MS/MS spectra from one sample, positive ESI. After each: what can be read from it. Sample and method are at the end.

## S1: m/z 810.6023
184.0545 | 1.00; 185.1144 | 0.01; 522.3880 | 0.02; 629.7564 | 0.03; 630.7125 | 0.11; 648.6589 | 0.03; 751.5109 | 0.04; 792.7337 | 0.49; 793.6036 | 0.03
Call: Composition C46H85NO8P+; not identified further. A better scan would help confirm this. Some main peaks are unassigned, so the spectrum may be mixed. Retention 19.5 min.

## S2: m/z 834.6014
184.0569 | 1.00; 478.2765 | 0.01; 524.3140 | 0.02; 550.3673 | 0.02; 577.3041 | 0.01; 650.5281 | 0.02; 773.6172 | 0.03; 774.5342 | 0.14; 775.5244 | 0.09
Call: Ion formula probably C48H85NO8P+. A better scan would help confirm this. Retention 20.0 min.

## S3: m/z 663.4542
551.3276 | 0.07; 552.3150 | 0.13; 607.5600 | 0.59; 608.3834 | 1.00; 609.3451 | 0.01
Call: Composition C42H64O4P+; not identified further. A better scan would help confirm this. Some main peaks are unassigned, so the spectrum may be mixed. Retention 20.9 min.

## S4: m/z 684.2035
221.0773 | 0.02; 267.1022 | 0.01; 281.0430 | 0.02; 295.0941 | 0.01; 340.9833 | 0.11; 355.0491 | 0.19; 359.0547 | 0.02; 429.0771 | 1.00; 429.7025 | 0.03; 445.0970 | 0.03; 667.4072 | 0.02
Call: Reads as siloxane background ion. A better scan would help confirm this. Retention 21.6 min.

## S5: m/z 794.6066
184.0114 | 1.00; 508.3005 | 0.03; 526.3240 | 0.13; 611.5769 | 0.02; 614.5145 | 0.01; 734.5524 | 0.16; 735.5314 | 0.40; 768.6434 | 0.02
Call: Ion formula probably C46H85NO7P+. A better scan would help confirm this. Retention 21.3 min.

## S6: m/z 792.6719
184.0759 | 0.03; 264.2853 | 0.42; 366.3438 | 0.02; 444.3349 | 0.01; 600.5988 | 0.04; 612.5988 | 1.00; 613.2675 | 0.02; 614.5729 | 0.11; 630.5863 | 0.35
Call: Composition C48H90NO7+; not identified further. A better scan would help confirm this. Some main peaks are unassigned, so the spectrum may be mixed. Retention 19.5 min.

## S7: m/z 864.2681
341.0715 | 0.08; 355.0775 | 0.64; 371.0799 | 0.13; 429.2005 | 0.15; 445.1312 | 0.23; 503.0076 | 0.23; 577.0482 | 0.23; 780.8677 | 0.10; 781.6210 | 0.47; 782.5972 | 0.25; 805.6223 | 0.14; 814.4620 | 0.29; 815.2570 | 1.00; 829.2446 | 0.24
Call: Reads as siloxane background ion. A better scan would help confirm this. Retention 18.8 min.

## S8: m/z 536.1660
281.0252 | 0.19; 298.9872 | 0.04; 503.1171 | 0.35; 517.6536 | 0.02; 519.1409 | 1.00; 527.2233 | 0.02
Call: Reads as siloxane background ion. A better scan would help confirm this. Retention 18.7 min.

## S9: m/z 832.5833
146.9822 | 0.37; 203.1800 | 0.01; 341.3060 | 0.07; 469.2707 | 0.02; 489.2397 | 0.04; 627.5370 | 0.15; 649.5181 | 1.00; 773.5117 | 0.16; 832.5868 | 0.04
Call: A weak lead: PC 38:4, C46H84NO8P, [M+Na]+. Retention 20.5 min.
Assigned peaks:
146.9822: C2H5NaO4P+
341.3060: C21H41O3+
489.2397: C25H39NaO6P+
627.5370: C41H71O4+
773.5117: C43H75NaO8P+
832.5868: precursor

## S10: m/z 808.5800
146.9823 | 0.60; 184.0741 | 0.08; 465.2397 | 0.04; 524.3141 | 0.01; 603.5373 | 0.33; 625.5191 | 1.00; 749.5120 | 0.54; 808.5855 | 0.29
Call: Ion formula probably C44H84NNaO8P+. Retention 20.8 min.
Assigned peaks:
146.9823: C2H5NaO4P+
465.2397: C23H39NaO6P+
603.5373: C39H71O4+
749.5120: C41H75NaO8P+
808.5855: precursor

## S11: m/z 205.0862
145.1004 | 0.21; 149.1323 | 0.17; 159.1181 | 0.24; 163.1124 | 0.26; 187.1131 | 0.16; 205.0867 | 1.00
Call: Ion formula probably C12H13O3+. Retention 20.8 min.

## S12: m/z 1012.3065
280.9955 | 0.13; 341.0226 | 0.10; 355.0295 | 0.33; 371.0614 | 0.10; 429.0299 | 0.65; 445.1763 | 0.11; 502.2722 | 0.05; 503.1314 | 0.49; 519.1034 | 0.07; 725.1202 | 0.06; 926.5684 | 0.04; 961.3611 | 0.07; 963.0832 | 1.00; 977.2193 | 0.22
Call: Reads as siloxane background ion. A better scan would help confirm this. Retention 21.5 min.

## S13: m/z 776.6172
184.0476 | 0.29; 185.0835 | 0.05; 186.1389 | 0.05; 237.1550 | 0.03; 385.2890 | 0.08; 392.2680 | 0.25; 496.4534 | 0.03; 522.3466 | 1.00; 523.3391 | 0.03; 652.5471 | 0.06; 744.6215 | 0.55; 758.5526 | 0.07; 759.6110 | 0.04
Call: Ion formula probably C43H87NO8P+. Retention 21.0 min.

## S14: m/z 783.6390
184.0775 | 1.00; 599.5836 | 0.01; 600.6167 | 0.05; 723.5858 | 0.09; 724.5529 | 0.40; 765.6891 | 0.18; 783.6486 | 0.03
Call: Likely the lipid SM 40:3;O2 (C45H87N2O6P, [M+H]+). A better scan would help confirm this. Retention 20.5 min.

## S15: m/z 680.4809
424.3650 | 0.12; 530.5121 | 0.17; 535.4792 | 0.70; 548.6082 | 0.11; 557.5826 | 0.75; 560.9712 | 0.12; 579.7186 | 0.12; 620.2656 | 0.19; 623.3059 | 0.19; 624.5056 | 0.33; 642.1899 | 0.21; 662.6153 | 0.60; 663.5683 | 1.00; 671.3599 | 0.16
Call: Ion formula probably C42H67NO4P+. This ion alone may not settle the call. Retention 21.0 min.

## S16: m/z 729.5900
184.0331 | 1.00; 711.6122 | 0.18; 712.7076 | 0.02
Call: Composition C41H82N2O6P+; not identified further. A better scan would help confirm this. Some main peaks are unassigned, so the spectrum may be mixed. Retention 18.7 min.

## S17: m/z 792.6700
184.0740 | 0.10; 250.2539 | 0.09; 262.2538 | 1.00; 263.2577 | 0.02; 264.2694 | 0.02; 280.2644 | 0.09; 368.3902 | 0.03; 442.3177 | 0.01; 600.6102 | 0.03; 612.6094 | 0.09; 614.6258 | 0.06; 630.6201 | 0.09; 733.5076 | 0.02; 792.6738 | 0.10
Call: A weak lead: HexCer 42:2;O2, C48H91NO8, [M+H-H2O]+. Retention 19.9 min.
Assigned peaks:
184.0740: C9H12O4+•
250.2539: C17H32N+
262.2538: C18H32N+
280.2644: C18H34NO+
612.6094: C42H78NO+
614.6258: C42H80NO+
630.6201: C42H80NO2+
792.6738: precursor

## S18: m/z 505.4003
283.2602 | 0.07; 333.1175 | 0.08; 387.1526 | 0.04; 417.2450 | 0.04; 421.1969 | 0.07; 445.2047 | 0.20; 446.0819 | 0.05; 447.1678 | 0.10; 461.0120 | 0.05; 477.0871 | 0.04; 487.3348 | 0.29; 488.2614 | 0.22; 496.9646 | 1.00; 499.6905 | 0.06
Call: Ion formula probably C30H53N2O4+. A better scan would help confirm this. Some main peaks are unassigned, so the spectrum may be mixed. Retention 19.6 min.

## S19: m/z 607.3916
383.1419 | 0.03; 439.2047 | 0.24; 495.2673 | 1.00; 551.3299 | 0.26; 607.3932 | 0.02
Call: C38H56O4P+; most likely C38H55O4P as [M+H]+. No structure assigned. Class: Organic phosphoric acids and derivatives. Retention 21.0 min.
Ranked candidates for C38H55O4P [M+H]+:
CC(C)(C)c1ccc(OP(=O)(Oc2ccc(C(C)(C)C)cc2C(C)(C)C)Oc2ccc(C(C)(C)C)cc2C(C)(C)C)cc1 (in silico) 0.16
(2-tert-butylphenyl) bis(2,4-ditert-butylphenyl) phosphate, CC(C)(C)c1ccc(OP(=O)(Oc2ccccc2C(C)(C)C)Oc2ccc(C(C)(C)C)cc2C(C)(C)C)c(C(C)(C)C)c1 0.04
not listed 0.80
Assigned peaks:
439.2047: C26H32O4P+
495.2673: C30H40O4P+
551.3299: C34H48O4P+
607.3932: precursor

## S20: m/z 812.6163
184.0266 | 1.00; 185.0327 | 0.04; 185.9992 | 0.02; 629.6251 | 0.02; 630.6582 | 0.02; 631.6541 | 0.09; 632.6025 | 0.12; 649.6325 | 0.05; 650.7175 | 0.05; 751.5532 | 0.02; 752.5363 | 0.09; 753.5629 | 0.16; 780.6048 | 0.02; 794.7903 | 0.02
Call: Ion formula probably C46H87NO8P+. A better scan would help confirm this. Retention 20.8 min.

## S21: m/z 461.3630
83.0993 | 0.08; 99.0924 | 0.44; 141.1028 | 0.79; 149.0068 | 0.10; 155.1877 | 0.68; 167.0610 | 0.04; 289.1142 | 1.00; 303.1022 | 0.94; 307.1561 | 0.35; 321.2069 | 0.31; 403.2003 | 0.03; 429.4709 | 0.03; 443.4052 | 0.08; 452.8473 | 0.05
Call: Ion formula probably C29H49O4+. A better scan would help confirm this. Some main peaks are unassigned, so the spectrum may be mixed. Retention 19.1 min.

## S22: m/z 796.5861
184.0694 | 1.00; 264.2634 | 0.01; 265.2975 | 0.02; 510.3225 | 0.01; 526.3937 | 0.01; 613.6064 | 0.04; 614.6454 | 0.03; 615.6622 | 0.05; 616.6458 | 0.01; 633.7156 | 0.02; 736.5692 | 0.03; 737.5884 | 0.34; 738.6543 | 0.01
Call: Composition C45H83NO8P+; not identified further. Retention 19.5 min.

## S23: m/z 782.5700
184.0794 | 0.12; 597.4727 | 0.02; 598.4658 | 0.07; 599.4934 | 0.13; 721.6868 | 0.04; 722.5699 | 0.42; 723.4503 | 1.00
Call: Ion formula probably C44H81NO8P+. Some main peaks are unassigned, so the spectrum may be mixed. Retention 18.8 min.

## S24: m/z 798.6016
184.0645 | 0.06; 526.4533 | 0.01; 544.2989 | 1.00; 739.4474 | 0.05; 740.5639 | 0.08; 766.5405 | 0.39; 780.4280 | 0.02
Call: Composition C45H85NO8P+; not identified further. A better scan would help confirm this. Retention 19.2 min.

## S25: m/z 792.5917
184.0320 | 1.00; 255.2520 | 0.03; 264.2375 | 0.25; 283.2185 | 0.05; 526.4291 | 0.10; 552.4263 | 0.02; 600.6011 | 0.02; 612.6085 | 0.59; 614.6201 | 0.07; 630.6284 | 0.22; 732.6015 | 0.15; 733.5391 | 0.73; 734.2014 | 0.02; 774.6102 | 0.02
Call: A weak lead: PC 38:4, C46H84NO8P, [M+H-H2O]+. Retention 19.7 min.
Assigned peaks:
612.6085: C42H78NO+

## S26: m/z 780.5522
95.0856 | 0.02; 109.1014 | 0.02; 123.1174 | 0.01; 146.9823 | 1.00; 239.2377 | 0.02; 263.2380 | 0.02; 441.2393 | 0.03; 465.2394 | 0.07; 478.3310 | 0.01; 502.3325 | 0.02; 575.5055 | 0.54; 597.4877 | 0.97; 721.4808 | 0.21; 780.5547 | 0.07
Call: C42H80NNaO8P+; most likely C42H80NO8P as [M+Na]+. No structure assigned. Class: Glycerophospholipids. Retention 18.8 min.
Assigned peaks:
146.9823: C2H5NaO4P+
465.2394: C23H39NaO6P+
575.5055: C37H67O4+
721.4808: C39H71NaO8P+
780.5547: precursor

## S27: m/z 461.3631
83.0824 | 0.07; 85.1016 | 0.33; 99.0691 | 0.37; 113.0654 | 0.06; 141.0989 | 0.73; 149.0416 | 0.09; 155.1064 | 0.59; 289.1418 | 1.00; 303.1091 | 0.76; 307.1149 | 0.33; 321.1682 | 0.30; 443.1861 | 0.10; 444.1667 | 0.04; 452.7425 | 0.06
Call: Ion formula probably C29H49O4+. Some main peaks are unassigned, so the spectrum may be mixed. Retention 19.6 min.

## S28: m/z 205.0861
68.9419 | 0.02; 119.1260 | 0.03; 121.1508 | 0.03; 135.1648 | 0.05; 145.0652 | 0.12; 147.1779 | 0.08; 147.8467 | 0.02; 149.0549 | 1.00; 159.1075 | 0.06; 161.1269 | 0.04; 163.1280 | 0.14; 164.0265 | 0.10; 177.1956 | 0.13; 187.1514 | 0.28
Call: Ion formula probably C12H13O3+. A better scan would help confirm this. Some main peaks are unassigned, so the spectrum may be mixed. Retention 19.1 min.

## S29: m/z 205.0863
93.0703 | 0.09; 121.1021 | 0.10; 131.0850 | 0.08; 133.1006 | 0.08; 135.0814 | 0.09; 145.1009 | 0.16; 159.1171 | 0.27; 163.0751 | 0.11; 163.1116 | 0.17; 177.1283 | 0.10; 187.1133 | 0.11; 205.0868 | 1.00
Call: Ion formula probably C12H13O3+. A better scan would help confirm this. Retention 19.7 min.
Assigned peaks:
93.0703: C7H9+
121.1021: C9H13+
131.0850: C10H11+
133.1006: C10H13+
135.0814: C9H11O+
163.0751: C10H11O2+
205.0868: precursor

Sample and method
Species: Homo sapiens
Instrument: LTQ Velos ETD
Sample: material: cerebrospinal fluid; clinical group: reference population, no known metabolic disease; method: LC-MS/MS lipidomics, positive mode
Project: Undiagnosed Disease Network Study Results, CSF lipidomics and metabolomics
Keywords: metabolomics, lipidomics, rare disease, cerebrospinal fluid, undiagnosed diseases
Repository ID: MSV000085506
